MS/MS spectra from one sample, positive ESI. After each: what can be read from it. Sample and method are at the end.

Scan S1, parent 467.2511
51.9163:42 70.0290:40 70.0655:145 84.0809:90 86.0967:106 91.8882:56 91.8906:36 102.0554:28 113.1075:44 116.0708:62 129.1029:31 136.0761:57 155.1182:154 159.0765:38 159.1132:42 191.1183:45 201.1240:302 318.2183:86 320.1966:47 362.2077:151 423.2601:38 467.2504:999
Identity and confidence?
Tentative composition C22H35N4O7+. A better scan would help confirm this. Retention 132 s.
Peak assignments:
467.2504: C22H35N4O7+ (precursor)
423.2601: C21H35N4O5+ (loss of CO2)
362.2077: C19H28N3O4+
320.1966: C17H26N3O3+
318.2183: C18H28N3O2+
201.1240: C9H17N2O3+
191.1183: C11H15N2O+
159.1132: C7H15N2O2+
159.0765: C6H11N2O3+
155.1182: C8H15N2O+
136.0761: C8H10NO+
129.1029: C6H13N2O+
116.0708: C5H10NO2+
113.1075: C6H13N2+
102.0554: C4H8NO2+
86.0967: C5H12N+
84.0809: C5H10N+
70.0655: C4H8N+
70.0290: C3H4NO+

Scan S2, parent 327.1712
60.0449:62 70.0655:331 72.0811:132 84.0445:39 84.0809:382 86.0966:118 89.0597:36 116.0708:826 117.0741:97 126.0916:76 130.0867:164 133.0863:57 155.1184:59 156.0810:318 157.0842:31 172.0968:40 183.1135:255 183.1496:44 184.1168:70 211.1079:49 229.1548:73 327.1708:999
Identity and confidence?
Ranked ion formulas (unconfirmed): C19H23N2O3+, score 0.59. If right, neutral C19H22N2O3, [M+H]+. Under C19H23N2O3+: peaks explained: 211.1079 C10H15N2O3+, 183.1135 C9H15N2O2+, 172.0968 C8H14NO3+, 156.0810 C11H10N+, 155.1184 C8H15N2O+, 130.0867 C6H12NO2+, 126.0916 C7H12NO+, 116.0708 C5H10NO2+, 86.0966 C5H12N+, 84.0809 C5H10N+, 84.0445 C4H6NO+, 72.0811 C4H10N+, 70.0655 C4H8N+, 60.0449 C2H6NO+. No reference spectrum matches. Retention 136 s.

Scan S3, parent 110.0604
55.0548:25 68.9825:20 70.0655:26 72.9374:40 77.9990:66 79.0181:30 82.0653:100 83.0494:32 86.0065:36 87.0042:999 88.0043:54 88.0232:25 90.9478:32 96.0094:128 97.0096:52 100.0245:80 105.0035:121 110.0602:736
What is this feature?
Ion formula C6H8NO+; adduct and structure open. A better scan would help confirm this. Much of the strong signal is not assigned to this ion. Retention 137 s.

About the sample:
Sample origin: Mus musculus
Mass spectrometer: Q Exactive
Treatment: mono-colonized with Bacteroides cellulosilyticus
Material: feces
Title: Mono-Colonized GF Reporter Mice
Keywords: Germ-free, Mouse
MassIVE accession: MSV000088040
